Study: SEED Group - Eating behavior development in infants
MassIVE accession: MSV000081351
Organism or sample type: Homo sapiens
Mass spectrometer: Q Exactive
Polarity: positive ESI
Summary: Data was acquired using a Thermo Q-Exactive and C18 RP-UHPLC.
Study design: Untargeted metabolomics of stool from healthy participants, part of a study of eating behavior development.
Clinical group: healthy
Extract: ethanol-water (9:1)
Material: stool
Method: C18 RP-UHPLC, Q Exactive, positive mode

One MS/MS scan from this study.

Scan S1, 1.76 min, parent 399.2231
(55.0547,4.3%) C4H7+, (57.0705,7.3%) C4H9+, (70.0655,8.0%), (71.0858,7.9%) C5H11+, (72.0812,4.9%), (73.0286,88.3%) C3H5O2+, (83.0860,4.0%) C6H11+, (84.0805,4.7%), (86.0963,7.1%), (87.0442,6.1%) C4H7O2+, (89.0598,100.0%) C4H9O2+, (110.0712,18.4%), (129.0543,15.8%) C6H9O3+, (133.0857,39.5%), (144.0810,8.3%), (147.0652,6.4%) C6H11O4+, (161.1063,4.6%), (162.8896,4.1%), (177.0497,20.3%), (177.1118,6.5%) C8H17O4+, (189.9815,4.4%), (197.0122,5.9%), (295.0939,4.1%)
Interpretation: Ion C17H35O10+, likely [M+H]+ of C17H34O10; structure open. This scan alone may not settle the call. Confidence 0.84.
Chance of each structure for C17H34O10 [M+H]+: O=COCCOCCOCCOCCOCCOCCOCCOCCO (in silico), p=0.13; O=C(O)CCOCCOCCOCCOCCOCCOCCOCCO, p=0.12; something else, p=0.75
